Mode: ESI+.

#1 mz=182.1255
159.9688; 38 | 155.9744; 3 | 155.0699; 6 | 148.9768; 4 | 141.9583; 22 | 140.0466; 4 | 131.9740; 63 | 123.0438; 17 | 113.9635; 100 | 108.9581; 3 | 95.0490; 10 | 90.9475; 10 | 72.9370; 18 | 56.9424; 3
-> No formula scored well. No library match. Elutes at 0.2 min.

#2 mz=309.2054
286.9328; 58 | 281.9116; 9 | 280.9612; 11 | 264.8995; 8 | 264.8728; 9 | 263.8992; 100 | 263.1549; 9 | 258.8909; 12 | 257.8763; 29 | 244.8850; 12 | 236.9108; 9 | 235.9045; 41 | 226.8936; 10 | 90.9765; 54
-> No formula scored well. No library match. Elutes at 0.2 min.

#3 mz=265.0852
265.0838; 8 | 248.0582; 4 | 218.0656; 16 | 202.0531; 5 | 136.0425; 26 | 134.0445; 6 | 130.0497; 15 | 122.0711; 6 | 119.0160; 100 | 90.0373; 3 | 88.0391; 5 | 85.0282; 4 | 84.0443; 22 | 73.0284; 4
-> Tentatively Glutamyl-S-methylcysteine, CSCC(NC(=O)CCC(N)C(=O)O)C(=O)O (C9H16N2O5S, [M+H]+). Class: Carboxylic acids and derivatives. Elutes at 0.4 min.
Peak assignments: 84.0443 C4H6NO+ | 88.0391 C3H6NO2+ | 119.0160 C4H7O2S+ | 130.0497 C5H8NO3+ | 134.0445 C4H8NO4+ | 136.0425 C4H10NO2S+ | 202.0531 C8H12NO3S+ loss of CH5NO2 | 248.0582 C9H14NO5S+ loss of NH3 | 265.0838 C9H17N2O5S+ precursor
Candidates for C9H16N2O5S [M+H]+, with the chance of each: Glutamyl-S-methylcysteine, CSCC(NC(=O)CCC(N)C(=O)O)C(=O)O: 0.65 | other: 0.35

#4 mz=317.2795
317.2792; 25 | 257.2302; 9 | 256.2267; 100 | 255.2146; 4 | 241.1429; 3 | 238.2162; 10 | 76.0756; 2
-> Tentative formulas, best first: C17H37N2O3+, score 0.32. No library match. Elutes at 3.8 min.

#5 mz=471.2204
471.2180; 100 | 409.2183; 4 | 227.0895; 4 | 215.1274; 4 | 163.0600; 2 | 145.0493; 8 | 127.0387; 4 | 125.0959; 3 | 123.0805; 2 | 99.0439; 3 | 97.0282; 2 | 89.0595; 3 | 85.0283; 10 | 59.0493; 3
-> C21H36NaO10+; most likely C21H36O10 as [M+Na]+. No structure assigned. A better scan would help confirm this. Elutes at 4.2 min.
Peak assignments: 59.0493 C3H7O+ | 85.0283 C4H5O2+ | 89.0595 C4H9O2+ | 97.0282 C5H5O2+ | 99.0439 C5H7O2+ | 123.0805 C8H11O+ | 125.0959 C8H13O+ | 127.0387 C6H7O3+ | 145.0493 C6H9O4+ | 163.0600 C6H11O5+ | 215.1274 C11H19O4+ | 227.0895 C9H16NaO5+ | 409.2183 C20H34NaO7+ loss of CH2O3 | 471.2180 C21H36NaO10+ precursor

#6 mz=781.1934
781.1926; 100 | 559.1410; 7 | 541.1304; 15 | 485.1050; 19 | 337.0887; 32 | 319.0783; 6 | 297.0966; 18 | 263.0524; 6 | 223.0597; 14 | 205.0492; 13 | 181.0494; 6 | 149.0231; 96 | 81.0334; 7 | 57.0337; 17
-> Small ions: 81.0334 C5H5O+, 57.0337 C3H5O+. No formula scored well. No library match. Elutes at 4.3 min.

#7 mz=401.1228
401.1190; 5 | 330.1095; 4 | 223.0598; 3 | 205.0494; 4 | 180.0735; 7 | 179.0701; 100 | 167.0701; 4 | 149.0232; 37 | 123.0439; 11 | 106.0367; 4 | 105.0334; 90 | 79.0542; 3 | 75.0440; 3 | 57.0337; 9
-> Best ion formula, uncertain: C21H21O8+. Another ion of the same compound would help confirm this. Elutes at 4.3 min.
Peak assignments: 57.0337 C3H5O+ | 105.0334 C7H5O+ | 123.0439 C7H7O2+ | 149.0232 C8H5O3+ | 167.0701 C9H11O3+ | 179.0701 C10H11O3+ | 401.1190 C21H21O8+ precursor

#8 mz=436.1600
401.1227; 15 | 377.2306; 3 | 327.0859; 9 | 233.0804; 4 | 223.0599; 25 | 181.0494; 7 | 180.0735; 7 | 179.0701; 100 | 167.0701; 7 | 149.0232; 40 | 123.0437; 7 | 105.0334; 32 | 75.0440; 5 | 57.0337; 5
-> C21H26NO9+; most likely C21H22O9 as [M+NH4]+. No structure assigned. Elutes at 4.3 min.
Peak assignments: 57.0337 C3H5O+ | 75.0440 C3H7O2+ | 105.0334 C7H5O+ | 123.0437 C7H7O2+ | 149.0232 C8H5O3+ | 167.0701 C9H11O3+ | 179.0701 C10H11O3+ | 181.0494 C9H9O4+ | 223.0599 C11H11O5+ | 327.0859 C18H15O6+ | 401.1227 C21H21O8+ loss of H2O + NH3

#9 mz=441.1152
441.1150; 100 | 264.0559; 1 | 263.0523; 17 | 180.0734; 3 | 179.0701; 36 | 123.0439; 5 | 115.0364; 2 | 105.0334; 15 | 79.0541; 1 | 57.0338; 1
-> C21H22NaO9+; most likely C21H22O9 as [M+Na]+. No structure assigned. Another ion of the same compound would help confirm this. Elutes at 4.3 min.
Peak assignments: 105.0334 C7H5O+ | 115.0364 C3H8NaO3+ | 123.0439 C7H7O2+ | 179.0701 C10H11O3+ | 263.0523 C11H12NaO6+ | 441.1150 C21H22NaO9+ precursor

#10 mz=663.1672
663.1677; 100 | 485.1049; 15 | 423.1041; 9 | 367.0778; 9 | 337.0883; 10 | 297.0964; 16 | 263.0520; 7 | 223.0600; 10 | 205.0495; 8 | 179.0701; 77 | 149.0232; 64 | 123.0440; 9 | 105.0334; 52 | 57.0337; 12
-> Best ion formula, uncertain: C32H32NaO14+. Elutes at 4.9 min.
Peak assignments: 57.0337 C3H5O+ | 105.0334 C7H5O+ | 123.0440 C7H7O2+ | 149.0232 C8H5O3+ | 179.0701 C10H11O3+ | 205.0495 C11H9O4+ | 223.0600 C11H11O5+ | 263.0520 C11H12NaO6+ | 297.0964 C14H17O7+ | 337.0883 C14H18NaO8+ | 367.0778 C18H16NaO7+ | 423.1041 C21H20NaO8+ | 485.1049 C22H22NaO11+ | 663.1677 C32H32NaO14+ precursor

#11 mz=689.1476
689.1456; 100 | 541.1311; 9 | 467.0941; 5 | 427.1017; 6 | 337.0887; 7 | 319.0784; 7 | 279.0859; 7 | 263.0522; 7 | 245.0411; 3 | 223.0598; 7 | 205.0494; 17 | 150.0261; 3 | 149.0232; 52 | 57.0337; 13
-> Small ions: 57.0337 C3H5O+. Tentative formulas, best first: C33H30NaO15+, score 0.32. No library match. Elutes at 4.9 min.

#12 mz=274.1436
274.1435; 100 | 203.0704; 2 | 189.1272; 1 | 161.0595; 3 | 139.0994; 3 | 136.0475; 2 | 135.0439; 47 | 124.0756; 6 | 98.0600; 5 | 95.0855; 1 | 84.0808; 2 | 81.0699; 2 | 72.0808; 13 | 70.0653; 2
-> Tentatively Piperamide-C5:1, O=C(C=CCCc1ccc2c(c1)OCO2)N1CCCC1 (C16H19NO3, [M+H]+). Class: Benzodioxoles. Elutes at 5.0 min.
Peak assignments: 72.0808 C4H10N+ | 98.0600 C5H8NO+ | 124.0756 C7H10NO+ | 135.0439 C8H7O2+ | 161.0595 C10H9O2+ | 203.0704 C12H11O3+ loss of C4H9N | 274.1435 C16H20NO3+ precursor
Candidates for C16H19NO3 [M+H]+, with the chance of each: Piperamide-C5:1, O=C(C=CCCc1ccc2c(c1)OCO2)N1CCCC1: 0.65 | other: 0.35

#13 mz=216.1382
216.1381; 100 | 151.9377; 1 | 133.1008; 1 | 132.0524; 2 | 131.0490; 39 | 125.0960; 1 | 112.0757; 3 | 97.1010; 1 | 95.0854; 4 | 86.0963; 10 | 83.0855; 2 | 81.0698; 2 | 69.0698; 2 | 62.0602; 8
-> Tentatively N-Cinnamoylpiperidine, O=C(C=Cc1ccccc1)N1CCCCC1 (C14H17NO, [M+H]+). Class: Cinnamic acids and derivatives. Elutes at 5.0 min.
Peak assignments: 62.0602 C2H8NO+ | 69.0698 C5H9+ | 81.0698 C6H9+ | 86.0963 C5H12N+ | 95.0854 C7H11+ | 112.0757 C6H10NO+ | 131.0490 C9H7O+ loss of C5H11N | 216.1381 C14H18NO+ precursor
Candidates for C14H17NO [M+H]+, with the chance of each: N-Cinnamoylpiperidine, O=C(C=Cc1ccccc1)N1CCCCC1: 0.62 | other: 0.38

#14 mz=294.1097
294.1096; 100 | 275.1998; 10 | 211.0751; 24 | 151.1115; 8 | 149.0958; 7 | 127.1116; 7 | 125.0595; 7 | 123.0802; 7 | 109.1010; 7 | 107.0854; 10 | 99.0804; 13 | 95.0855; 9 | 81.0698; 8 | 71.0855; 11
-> Best ion formula, uncertain: C16H17NNaO3+. Another ion of the same compound would help confirm this. Elutes at 5.1 min.
Peak assignments: 71.0855 C5H11+ | 81.0698 C6H9+ | 95.0855 C7H11+ | 99.0804 C6H11O+ | 107.0854 C8H11+ | 109.1010 C8H13+ | 123.0802 C8H11O+ | 125.0595 C7H9O2+ | 149.0958 C10H13O+ | 151.1115 C10H15O+ | 211.0751 C14H11O2+ loss of C2H6NNaO | 294.1096 C16H17NNaO3+ precursor

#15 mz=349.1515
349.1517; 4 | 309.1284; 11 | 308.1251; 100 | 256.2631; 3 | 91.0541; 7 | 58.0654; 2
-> Small ions: 91.0541 C7H7+. Tentative formulas, best first: C19H20F3N2O+, score 0.28. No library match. Elutes at 5.5 min.

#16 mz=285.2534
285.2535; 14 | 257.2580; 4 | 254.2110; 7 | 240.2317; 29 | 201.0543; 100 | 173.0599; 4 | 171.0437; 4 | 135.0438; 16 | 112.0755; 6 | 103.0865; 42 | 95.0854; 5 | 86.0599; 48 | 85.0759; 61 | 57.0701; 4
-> C16H33N2O2+; most likely C16H32N2O2 as [M+H]+. No structure assigned. Elutes at 5.9 min.
Peak assignments: 85.0759 C4H9N2+ | 86.0599 C4H8NO+ | 95.0854 C7H11+ | 103.0865 C4H11N2O+ | 112.0755 C6H10NO+ | 240.2317 C15H30NO+ loss of CH3NO | 254.2110 C15H28NO2+ loss of CH5N | 257.2580 C15H33N2O+ loss of CO | 285.2535 C16H33N2O2+ precursor
Candidates for C16H32N2O2 [M+H]+, with the chance of each: N-(4-amino-4-oxobutyl)dodecanamide, CCCCCCCCCCCC(=O)NCCCC(N)=O: 0.16 | CCCCCCCCCCCC(=O)NCCCNC=O (in silico): 0.04 | other: 0.80

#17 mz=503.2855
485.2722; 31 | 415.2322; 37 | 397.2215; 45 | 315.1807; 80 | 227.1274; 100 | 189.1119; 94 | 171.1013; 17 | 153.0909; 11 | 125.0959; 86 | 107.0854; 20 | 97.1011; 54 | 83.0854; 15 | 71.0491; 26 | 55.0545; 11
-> Best ion formula, uncertain: C25H43O10+. Elutes at 5.9 min.
Peak assignments: 55.0545 C4H7+ | 71.0491 C4H7O+ | 83.0854 C6H11+ | 97.1011 C7H13+ | 107.0854 C8H11+ | 125.0959 C8H13O+ | 153.0909 C9H13O2+ | 171.1013 C9H15O3+ | 189.1119 C9H17O4+ | 227.1274 C12H19O4+ | 315.1807 C16H27O6+ | 397.2215 C21H33O7+ | 415.2322 C21H35O8+ loss of C4H8O2

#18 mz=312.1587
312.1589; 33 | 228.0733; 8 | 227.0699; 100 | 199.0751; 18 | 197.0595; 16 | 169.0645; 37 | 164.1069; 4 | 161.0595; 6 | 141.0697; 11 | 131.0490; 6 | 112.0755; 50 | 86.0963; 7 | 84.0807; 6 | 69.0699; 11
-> Likely Piperettine, O=C(C=CC=CC=Cc1ccc2c(c1)OCO2)N1CCCCC1 (C19H21NO3, [M+H]+). Class: Benzodioxoles. Elutes at 6.0 min.
Peak assignments: 69.0699 C5H9+ | 84.0807 C5H10N+ tetrahydropyridinium (piperidine type) | 86.0963 C5H12N+ from *N1CCCCC1 | 112.0755 C6H10NO+ from *C(=O)N1CCCCC1 | 131.0490 C9H7O+ | 141.0697 C11H9+ | 161.0595 C10H9O2+ | 164.1069 C10H14NO+ from *C=CC=CC(=O)N1CCCCC1 | 169.0645 C12H9O+ | 197.0595 C13H9O2+ | 199.0751 C13H11O2+ from *C=CC=CC=Cc1ccc2c(c1)OCO2 | 227.0699 C14H11O3+ from *C(=O)C=CC=CC=Cc1ccc2c(c1)OCO2 | 312.1589 C19H22NO3+ precursor
Candidates for C19H21NO3 [M+H]+, with the chance of each: Piperettine, O=C(C=CC=CC=Cc1ccc2c(c1)OCO2)N1CCCCC1: 0.72 | other: 0.28

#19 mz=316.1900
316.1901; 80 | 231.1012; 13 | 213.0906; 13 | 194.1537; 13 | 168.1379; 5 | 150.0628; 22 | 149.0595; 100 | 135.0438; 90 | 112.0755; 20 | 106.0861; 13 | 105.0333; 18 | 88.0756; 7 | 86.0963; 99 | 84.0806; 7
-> Likely piperettine, O=C(CCCCC=Cc1ccc2c(c1)OCO2)N1CCCCC1 (C19H25NO3, [M+H]+). Class: Benzodioxoles. Elutes at 6.1 min.
Peak assignments: 84.0806 C5H10N+ tetrahydropyridinium (piperidine type) | 86.0963 C5H12N+ from *N1CCCCC1 | 88.0756 C4H10NO+ | 105.0333 C7H5O+ | 106.0861 C4H12NO2+ | 112.0755 C6H10NO+ from *C(=O)N1CCCCC1 | 135.0438 C8H7O2+ | 149.0595 C9H9O2+ from *C=Cc1ccc2c(c1)OCO2 | 168.1379 C10H18NO+ from *CCCCC(=O)N1CCCCC1 | 194.1537 C12H20NO+ from *C=CCCCCC(=O)N1CCCCC1 | 213.0906 C14H13O2+ | 231.1012 C14H15O3+ from *C(=O)CCCCC=Cc1ccc2c(c1)OCO2 | 316.1901 C19H26NO3+ precursor
Candidates for C19H25NO3 [M+H]+, with the chance of each: piperettine, O=C(CCCCC=Cc1ccc2c(c1)OCO2)N1CCCCC1: 0.75 | other: 0.25

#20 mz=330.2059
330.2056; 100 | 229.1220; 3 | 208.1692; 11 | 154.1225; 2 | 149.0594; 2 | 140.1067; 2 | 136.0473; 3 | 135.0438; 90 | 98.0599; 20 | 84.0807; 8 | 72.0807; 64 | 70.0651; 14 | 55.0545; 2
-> Tentatively Piperamide-C9:1, O=C(CCCCCCC=Cc1ccc2c(c1)OCO2)N1CCCC1 (C20H27NO3, [M+H]+). Class: Benzodioxoles. Elutes at 6.4 min.
Peak assignments: 70.0651 C4H8N+ | 72.0807 C4H10N+ | 84.0807 C5H10N+ | 98.0599 C5H8NO+ | 135.0438 C8H7O2+ | 208.1692 C13H22NO+ | 330.2056 C20H28NO3+ precursor
Candidates for C20H27NO3 [M+H]+, with the chance of each: Piperamide-C9:1, O=C(CCCCCCC=Cc1ccc2c(c1)OCO2)N1CCCC1: 0.67 | other: 0.33

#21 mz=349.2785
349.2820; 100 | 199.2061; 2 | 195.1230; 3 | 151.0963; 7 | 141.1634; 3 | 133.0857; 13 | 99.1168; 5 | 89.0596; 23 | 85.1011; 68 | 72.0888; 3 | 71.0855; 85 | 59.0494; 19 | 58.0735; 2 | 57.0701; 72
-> Small ions: 133.0857 C6H13O3+, 99.1168 C7H15+, 89.0596 C4H9O2+, 85.1011 C6H13+, 71.0855 C5H11+, 59.0494 C3H7O+, 57.0701 C4H9+. Possible markers: 133.0857 (polyethylene glycol unit), 89.0596 (polyethylene glycol unit). No formula scored well. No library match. Elutes at 6.9 min.

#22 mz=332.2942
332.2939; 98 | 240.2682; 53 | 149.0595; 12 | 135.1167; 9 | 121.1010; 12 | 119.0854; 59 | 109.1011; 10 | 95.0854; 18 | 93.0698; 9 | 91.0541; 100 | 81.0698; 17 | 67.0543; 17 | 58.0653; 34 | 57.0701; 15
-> A weak lead: FA 18:4 amide of isobutylamine, C22H37NO, [M+H]+. Elutes at 6.9 min.
Peak assignments: 57.0701 C4H9+ | 58.0653 C3H8N+ | 67.0543 C5H7+ | 81.0698 C6H9+ | 91.0541 C7H7+ | 93.0698 C7H9+ | 95.0854 C7H11+ | 109.1011 C8H13+ | 119.0854 C9H11+ | 121.1010 C9H13+ | 135.1167 C10H15+ | 240.2682 C16H34N+ loss of C6H4O | 332.2939 C22H38NO+ precursor

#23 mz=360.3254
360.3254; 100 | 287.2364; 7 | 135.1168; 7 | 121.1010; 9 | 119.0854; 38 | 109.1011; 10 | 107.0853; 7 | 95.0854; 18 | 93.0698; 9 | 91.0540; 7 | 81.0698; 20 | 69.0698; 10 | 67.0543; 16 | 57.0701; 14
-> A weak lead: FA 20:4 amide of isobutylamine, C24H41NO, [M+H]+. Elutes at 7.5 min.
Peak assignments: 57.0701 C4H9+ | 67.0543 C5H7+ | 69.0698 C5H9+ | 81.0698 C6H9+ | 91.0540 C7H7+ | 93.0698 C7H9+ | 95.0854 C7H11+ | 107.0853 C8H11+ | 109.1011 C8H13+ | 119.0854 C9H11+ | 121.1010 C9H13+ | 135.1168 C10H15+ | 287.2364 C20H31O+ loss of C4H11N | 360.3254 C24H42NO+ precursor

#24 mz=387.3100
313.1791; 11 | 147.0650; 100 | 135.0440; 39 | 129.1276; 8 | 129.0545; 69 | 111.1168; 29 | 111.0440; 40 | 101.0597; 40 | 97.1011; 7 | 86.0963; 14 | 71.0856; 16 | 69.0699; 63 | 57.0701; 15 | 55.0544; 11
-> Small ions: 147.0650 C6H11O4+, 129.1276 C8H17O+, 129.0545 C6H9O3+, 111.1168 C8H15+, 111.0440 C6H7O2+, 101.0597 C5H9O2+, 97.1011 C7H13+, 86.0963 C5H12N+, 71.0856 C5H11+, 69.0699 C5H9+, 57.0701 C4H9+, 55.0544 C4H7+. No formula scored well. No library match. Elutes at 7.6 min.

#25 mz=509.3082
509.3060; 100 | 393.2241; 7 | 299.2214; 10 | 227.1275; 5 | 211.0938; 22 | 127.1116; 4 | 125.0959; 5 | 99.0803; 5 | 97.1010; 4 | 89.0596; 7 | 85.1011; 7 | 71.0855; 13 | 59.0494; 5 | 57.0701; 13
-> Best ion formula, uncertain: C26H46NaO8+. Elutes at 7.9 min.
Peak assignments: 57.0701 C4H9+ | 59.0494 C3H7O+ | 71.0855 C5H11+ | 85.1011 C6H13+ | 89.0596 C4H9O2+ | 97.1010 C7H13+ | 99.0803 C6H11O+ | 125.0959 C8H13O+ | 127.1116 C8H15O+ | 211.0938 C9H16NaO4+ | 227.1275 C12H19O4+ | 299.2214 C17H31O4+ | 393.2241 C20H34NaO6+ | 509.3060 C26H46NaO8+ precursor

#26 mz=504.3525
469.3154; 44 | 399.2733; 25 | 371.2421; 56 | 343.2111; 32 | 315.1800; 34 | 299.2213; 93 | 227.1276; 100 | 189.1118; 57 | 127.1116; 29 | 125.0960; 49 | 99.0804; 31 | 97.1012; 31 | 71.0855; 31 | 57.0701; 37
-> Best ion formula, uncertain: C26H50NO8+. Elutes at 7.9 min.
Peak assignments: 57.0701 C4H9+ | 71.0855 C5H11+ | 97.1012 C7H13+ | 99.0804 C6H11O+ | 125.0960 C8H13O+ | 127.1116 C8H15O+ | 189.1118 C9H17O4+ | 227.1276 C12H19O4+ | 299.2213 C17H31O4+ | 315.1800 C16H27O6+ | 343.2111 C18H31O6+ | 371.2421 C20H35O6+ | 399.2733 C22H39O6+ | 469.3154 C26H45O7+ loss of H2O + NH3

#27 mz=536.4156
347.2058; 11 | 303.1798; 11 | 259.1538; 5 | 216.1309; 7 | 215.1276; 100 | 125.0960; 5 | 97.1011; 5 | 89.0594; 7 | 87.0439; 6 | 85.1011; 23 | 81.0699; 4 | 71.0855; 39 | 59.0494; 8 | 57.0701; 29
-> Best ion formula, uncertain: C28H58NO8+. Another ion of the same compound would help confirm this. Elutes at 7.9 min.
Peak assignments: 57.0701 C4H9+ | 59.0494 C3H7O+ | 71.0855 C5H11+ | 81.0699 C6H9+ | 85.1011 C6H13+ | 87.0439 C4H7O2+ | 97.1011 C7H13+ | 125.0960 C8H13O+ | 215.1276 C11H19O4+ | 259.1538 C13H23O5+

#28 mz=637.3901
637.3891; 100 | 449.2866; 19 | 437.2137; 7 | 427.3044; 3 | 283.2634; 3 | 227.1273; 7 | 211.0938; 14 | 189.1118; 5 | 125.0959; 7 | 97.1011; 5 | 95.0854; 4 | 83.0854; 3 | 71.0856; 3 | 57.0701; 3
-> Best ion formula, uncertain: C33H58NaO10+. Elutes at 8.1 min.
Peak assignments: 57.0701 C4H9+ | 71.0856 C5H11+ | 83.0854 C6H11+ | 95.0854 C7H11+ | 97.1011 C7H13+ | 125.0959 C8H13O+ | 189.1118 C9H17O4+ | 211.0938 C9H16NaO4+ | 227.1273 C12H19O4+ | 283.2634 C18H35O2+ | 427.3044 C24H43O6+ | 437.2137 C21H34NaO8+ | 449.2866 C24H42NaO6+ | 637.3891 C33H58NaO10+ precursor

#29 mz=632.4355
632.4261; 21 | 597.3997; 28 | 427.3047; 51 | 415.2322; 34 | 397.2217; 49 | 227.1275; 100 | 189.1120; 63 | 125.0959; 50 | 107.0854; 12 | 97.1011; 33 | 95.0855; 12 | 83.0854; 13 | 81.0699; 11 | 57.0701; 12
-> Best ion formula, uncertain: C33H62NO10+. Elutes at 8.1 min.
Peak assignments: 57.0701 C4H9+ | 81.0699 C6H9+ | 83.0854 C6H11+ | 95.0855 C7H11+ | 97.1011 C7H13+ | 107.0854 C8H11+ | 125.0959 C8H13O+ | 189.1120 C9H17O4+ | 227.1275 C12H19O4+ | 415.2322 C21H35O8+ | 427.3047 C24H43O6+ | 597.3997 C33H57O9+ loss of H2O + NH3

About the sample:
Source given for the study: built environment
Instrument: Q Exactive
Sample: extract: 50% ethanol; method: C18 positive ESI Q Exactive Plus; setting: research building; surface location: microwave_table; material: plastic surface swab
Study: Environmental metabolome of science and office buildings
